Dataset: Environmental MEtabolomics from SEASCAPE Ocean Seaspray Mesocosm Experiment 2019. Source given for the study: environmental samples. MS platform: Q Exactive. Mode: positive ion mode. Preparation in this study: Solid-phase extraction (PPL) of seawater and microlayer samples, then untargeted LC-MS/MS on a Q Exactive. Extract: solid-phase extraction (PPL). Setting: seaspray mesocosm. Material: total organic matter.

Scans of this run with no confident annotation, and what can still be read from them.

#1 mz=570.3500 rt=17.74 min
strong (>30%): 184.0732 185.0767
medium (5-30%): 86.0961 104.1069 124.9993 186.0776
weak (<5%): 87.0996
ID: Small ions: 104.1069 C5H14NO+, 86.0961 C5H12N+.

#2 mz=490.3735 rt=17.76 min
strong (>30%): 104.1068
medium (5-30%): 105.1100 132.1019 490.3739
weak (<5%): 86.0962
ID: Likely LDGCC 16:0, CCCCCCCCCCCCCCCC(=O)OCC(O)COC(OCC[N+](C)(C)C)C(=O)[O-] or a close isomer (C26H51NO7, [M+H]+).
Ranked candidates for C26H51NO7 [M+H]+: 0.84 LDGCC 16:0, CCCCCCCCCCCCCCCC(=O)OCC(O)COC(OCC[N+](C)(C)C)C(=O)[O-]; 0.16 something else
Peaks: 490.3739 C26H52NO7+ precursor; 132.1019 C6H14NO2+; 104.1068 C5H14NO+

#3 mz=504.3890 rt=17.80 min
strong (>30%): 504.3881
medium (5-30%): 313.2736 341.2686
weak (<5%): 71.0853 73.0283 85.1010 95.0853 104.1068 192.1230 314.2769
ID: Formula candidates: C27H54NO7+ (score 0.75, explains 83%). Assuming C27H54NO7+: fragment formulas: 341.2686 C20H37O4+, 313.2736 C19H37O3+, 192.1230 C8H18NO4+, 95.0853 C7H11+, 85.1010 C6H13+, 73.0283 C3H5O2+, 71.0853 C5H11+.

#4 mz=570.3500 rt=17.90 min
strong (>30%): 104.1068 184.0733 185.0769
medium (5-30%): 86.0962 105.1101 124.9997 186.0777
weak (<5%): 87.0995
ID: Small ions: 104.1068 C5H14NO+, 86.0962 C5H12N+. Possible markers: 104.1068 (choline).

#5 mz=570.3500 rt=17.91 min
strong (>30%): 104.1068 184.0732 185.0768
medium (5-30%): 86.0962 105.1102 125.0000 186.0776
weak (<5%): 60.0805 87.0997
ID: Small ions: 104.1068 C5H14NO+, 86.0962 C5H12N+. Possible markers: 104.1068 (choline).

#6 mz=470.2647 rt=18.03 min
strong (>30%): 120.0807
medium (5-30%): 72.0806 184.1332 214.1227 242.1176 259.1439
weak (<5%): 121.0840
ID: Best ion formula, uncertain: C26H36N3O5+.
Peaks: 259.1439 C15H19N2O2+; 242.1176 C15H16NO2+; 214.1227 C14H16NO+; 184.1332 C10H18NO2+; 120.0807 C8H10N+; 72.0806 C4H10N+

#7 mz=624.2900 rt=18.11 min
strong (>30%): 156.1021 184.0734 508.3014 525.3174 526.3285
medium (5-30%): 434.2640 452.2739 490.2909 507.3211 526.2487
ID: Small ions: 156.1021 C8H14NO2+.

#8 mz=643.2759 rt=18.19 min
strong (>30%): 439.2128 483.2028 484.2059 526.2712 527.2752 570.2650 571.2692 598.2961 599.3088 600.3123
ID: Best ion formula, uncertain: C35H39N4O8+.

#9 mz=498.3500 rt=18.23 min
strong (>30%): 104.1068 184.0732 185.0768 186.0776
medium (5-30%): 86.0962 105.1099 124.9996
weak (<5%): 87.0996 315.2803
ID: Small ions: 104.1068 C5H14NO+, 86.0962 C5H12N+. Possible markers: 104.1068 (choline).

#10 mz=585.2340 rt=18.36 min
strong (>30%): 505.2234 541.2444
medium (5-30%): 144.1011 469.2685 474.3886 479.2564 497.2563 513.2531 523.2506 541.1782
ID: C32H33N4O7+; most likely C32H32N4O7 as [M+H]+. No structure assigned. This scan alone may not settle the call.
Peaks: 541.2444 C31H33N4O5+; 144.1011 C7H14NO2+

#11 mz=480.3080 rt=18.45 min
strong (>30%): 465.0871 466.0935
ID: The ion is C23H47NO7P+. This scan alone may not settle the call.

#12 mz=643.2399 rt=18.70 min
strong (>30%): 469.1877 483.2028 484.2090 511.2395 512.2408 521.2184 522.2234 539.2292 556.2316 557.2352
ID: C34H35N4O9+; most likely C34H34N4O9 as [M+H]+. No structure assigned. This scan alone may not settle the call.
Peaks: 539.2292 C31H31N4O5+; 522.2234 C28H32N3O7+; 512.2408 C30H32N4O4+•; 469.1877 C27H25N4O4+

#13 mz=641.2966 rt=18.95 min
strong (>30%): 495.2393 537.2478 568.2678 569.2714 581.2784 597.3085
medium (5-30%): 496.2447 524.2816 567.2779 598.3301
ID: Best ion formula, uncertain: C36H41N4O7+.
Peaks: 597.3085 C35H41N4O5+; 537.2478 C32H33N4O4+; 496.2447 C27H34N3O6+; 495.2393 C30H31N4O3+

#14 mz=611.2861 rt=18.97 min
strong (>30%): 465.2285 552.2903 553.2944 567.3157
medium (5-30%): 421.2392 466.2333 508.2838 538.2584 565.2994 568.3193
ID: The ion is C35H39N4O6+. This scan alone may not settle the call.

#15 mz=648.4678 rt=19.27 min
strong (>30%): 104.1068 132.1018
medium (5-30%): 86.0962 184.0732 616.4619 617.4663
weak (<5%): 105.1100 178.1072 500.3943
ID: Small ions: 132.1018 C6H14NO2+, 104.1068 C5H14NO+, 86.0962 C5H12N+. Possible markers: 104.1068 (choline).

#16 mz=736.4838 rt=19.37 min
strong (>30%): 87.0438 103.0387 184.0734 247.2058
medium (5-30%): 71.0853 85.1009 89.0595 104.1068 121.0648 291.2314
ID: Small ions: 121.0648 C8H9O+, 104.1068 C5H14NO+, 103.0387 C4H7O3+, 89.0595 C4H9O2+, 87.0438 C4H7O2+, 85.1009 C6H13+, 71.0853 C5H11+. Possible markers: 104.1068 (choline), 89.0595 (polyethylene glycol unit).

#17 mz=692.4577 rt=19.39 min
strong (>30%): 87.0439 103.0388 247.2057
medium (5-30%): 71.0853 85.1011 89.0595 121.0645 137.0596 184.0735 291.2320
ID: [M+NH4]+ of C35H62O12; a weak lead is CCCCCCCCCc1ccc(OCCOCCOCCOCCOCCOCCOCCOCCOCCOCC(=O)O)cc1 or something close to it.
Ranked candidates for C35H62O12 [M+NH4]+: 0.42 CCCCCCCCCc1ccc(OCCOCCOCCOCCOCCOCCOCCOCCOCCOCC(=O)O)cc1; 0.06 CCC(C)CCC(CC)c1ccc(OCCOCCOCCOCCOCCOCCOCCOCCOCCOCC(=O)O)cc1; 0.52 something else
Peaks: 291.2320 C19H31O2+; 247.2057 C17H27O+; 184.0735 C9H12O4+•; 137.0596 C8H9O2+; 121.0645 C8H9O+; 103.0388 C4H7O3+; 89.0595 C4H9O2+; 87.0439 C4H7O2+; 85.1011 C6H13+; 71.0853 C5H11+

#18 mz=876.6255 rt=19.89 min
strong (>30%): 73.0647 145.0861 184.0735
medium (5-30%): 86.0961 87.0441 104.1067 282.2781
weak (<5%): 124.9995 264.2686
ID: Small ions: 145.0861 C7H13O3+, 104.1067 C5H14NO+, 87.0441 C4H7O2+, 86.0961 C5H12N+, 73.0647 C4H9O+.

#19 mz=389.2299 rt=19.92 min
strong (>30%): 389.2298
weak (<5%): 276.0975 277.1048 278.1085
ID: Best ion formula, uncertain: C21H34NaO5+.
Peaks: 389.2298 C21H34NaO5+ precursor; 277.1048 C13H18NaO5+; 276.0975 C13H17NaO5+•

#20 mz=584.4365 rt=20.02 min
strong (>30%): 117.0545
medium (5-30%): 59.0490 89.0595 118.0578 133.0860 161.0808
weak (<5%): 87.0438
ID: [M+NH4]+ of C29H58O10; a weak lead is CCCCCCCCCCCCOCCOCCOCCOCCOCCOCCOCCOCC(=O)OC or something close to it. Class: Carboxylic acids and derivatives.
Ranked candidates for C29H58O10 [M+NH4]+: 0.62 CCCCCCCCCCCCOCCOCCOCCOCCOCCOCCOCCOCC(=O)OC; 0.38 something else
Peaks: 161.0808 C7H13O4+; 133.0860 C6H13O3+; 117.0545 C5H9O3+; 89.0595 C4H9O2+; 59.0490 C3H7O+

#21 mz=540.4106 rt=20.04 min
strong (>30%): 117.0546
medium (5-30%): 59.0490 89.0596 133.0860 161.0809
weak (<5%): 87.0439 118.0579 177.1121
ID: Likely CCCCCCCCCCCCOCCOCCOCCOCCOCCOCCOCC(=O)OC or a close isomer (C27H54O9, [M+NH4]+). Class: Carboxylic acids and derivatives.
Ranked candidates for C27H54O9 [M+NH4]+: 0.76 CCCCCCCCCCCCOCCOCCOCCOCCOCCOCCOCC(=O)OC; 0.24 something else
Peaks: 161.0809 C7H13O4+; 133.0860 C6H13O3+; 117.0546 C5H9O3+; 89.0596 C4H9O2+; 59.0490 C3H7O+

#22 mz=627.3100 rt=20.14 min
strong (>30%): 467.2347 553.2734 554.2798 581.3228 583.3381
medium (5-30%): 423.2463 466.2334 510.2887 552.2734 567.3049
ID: Best ion formula, uncertain: C36H41N4O6+. What was isolated is the M+2 isotope of that ion.

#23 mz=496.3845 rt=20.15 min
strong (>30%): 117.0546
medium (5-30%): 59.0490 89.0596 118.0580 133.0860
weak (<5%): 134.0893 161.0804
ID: Likely CCCCCCCCCCCCOCCOCCOCCOCCOCCOCC(=O)OC or a close isomer (C25H50O8, [M+NH4]+). Class: Carboxylic acids and derivatives.
Ranked candidates for C25H50O8 [M+NH4]+: 0.72 CCCCCCCCCCCCOCCOCCOCCOCCOCCOCC(=O)OC; 0.28 something else
Peaks: 133.0860 C6H13O3+; 117.0546 C5H9O3+; 89.0596 C4H9O2+; 59.0490 C3H7O+

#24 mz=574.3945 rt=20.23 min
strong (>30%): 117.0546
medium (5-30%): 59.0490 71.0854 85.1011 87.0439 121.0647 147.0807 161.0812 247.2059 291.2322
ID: [M+NH4]+ of C30H52O9; a weak lead is CCCCCCCCCc1ccc(OCCOCCOCCOCCOCCOCCOCC(=O)OC)cc1 or something close to it. Class: Phenol ethers.
Ranked candidates for C30H52O9 [M+NH4]+: 0.41 CCCCCCCCCc1ccc(OCCOCCOCCOCCOCCOCCOCC(=O)OC)cc1; 0.19 CCCCCCCCCc1ccc(OCCOCCOCCOCCOCCOCCOCCC(=O)O)cc1; 0.40 something else
Peaks: 291.2322 C19H31O2+; 247.2059 C17H27O+; 161.0812 C7H13O4+; 147.0807 C10H11O+; 121.0647 C8H9O+; 117.0546 C5H9O3+; 87.0439 C4H7O2+; 85.1011 C6H13+; 71.0854 C5H11+; 59.0490 C3H7O+

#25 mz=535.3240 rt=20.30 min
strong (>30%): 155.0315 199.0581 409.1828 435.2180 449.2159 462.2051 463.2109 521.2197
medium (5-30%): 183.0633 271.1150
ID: The ion is C28H48NaO8+. Another ion of the same compound would help confirm this.

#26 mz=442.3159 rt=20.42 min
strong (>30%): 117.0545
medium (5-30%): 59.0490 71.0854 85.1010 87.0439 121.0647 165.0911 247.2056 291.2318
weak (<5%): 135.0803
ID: [M+NH4]+ of C24H40O6; a weak lead is CCCCCCCCCc1ccc(OCCOCCOCCOCC(=O)OC)cc1 or something close to it. Class: Phenol ethers.
Ranked candidates for C24H40O6 [M+NH4]+: 0.43 CCCCCCCCCc1ccc(OCCOCCOCCOCC(=O)OC)cc1; 0.04 CCCCCCC(C)(C)c1ccc(OCCOCCOCCOCC(=O)OC)cc1 (in silico); 0.53 something else
Peaks: 291.2318 C19H31O2+; 247.2056 C17H27O+; 165.0911 C10H13O2+; 135.0803 C9H11O+; 121.0647 C8H9O+; 117.0545 C5H9O3+; 87.0439 C4H7O2+; 85.1010 C6H13+; 71.0854 C5H11+; 59.0490 C3H7O+

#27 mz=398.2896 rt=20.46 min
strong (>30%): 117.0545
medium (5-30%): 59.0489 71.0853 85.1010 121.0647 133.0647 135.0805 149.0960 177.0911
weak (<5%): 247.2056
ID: [M+NH4]+ of C22H36O5; a weak lead is methyl 2-[2-[2-(4-nonylphenoxy)ethoxy]ethoxy]acetate, CCCCCCCCCc1ccc(OCCOCCOCC(=O)OC)cc1 or something close to it.
Peaks: 247.2056 C17H27O+; 177.0911 C11H13O2+; 149.0960 C10H13O+; 135.0805 C9H11O+; 133.0647 C9H9O+; 121.0647 C8H9O+; 117.0545 C5H9O3+; 85.1010 C6H13+; 71.0853 C5H11+; 59.0489 C3H7O+

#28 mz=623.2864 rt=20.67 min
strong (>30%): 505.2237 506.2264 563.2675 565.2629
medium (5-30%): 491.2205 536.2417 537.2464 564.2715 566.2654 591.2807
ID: Best ion formula, uncertain: C36H39N4O6+. This scan alone may not settle the call.
Ranked candidates for C36H38N4O6 [M+H]+: 0.10 C=Cc1c2[nH]c(c1C)C=C1NC(=C3c4[nH]c(c(C)c4C(=O)C3C(=O)OC)C=c3[nH]c(c(C=O)c3CC)=C2)C(CCC(=O)OC)C1C; 0.04 CC1=C(CCC(=O)O)c2cc3nc(cc4[nH]c(cc5[nH]c(cc1n2)c(C)c5C(C)C=O)c(C)c4C(C)C=O)C(C)=C3CCC(=O)O; 0.86 something else
Peaks: 505.2237 C31H29N4O3+; 491.2205 C33H31O4+

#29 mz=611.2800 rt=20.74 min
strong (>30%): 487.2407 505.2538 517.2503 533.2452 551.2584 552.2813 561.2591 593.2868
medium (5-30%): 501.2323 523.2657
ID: Precursor loses C2H4O2 to 551.2584.

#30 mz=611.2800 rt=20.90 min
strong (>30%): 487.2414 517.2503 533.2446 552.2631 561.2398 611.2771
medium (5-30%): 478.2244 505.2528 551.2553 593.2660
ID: Formula candidates: C33H43N2O7S+ (score 0.10, explains 92%).
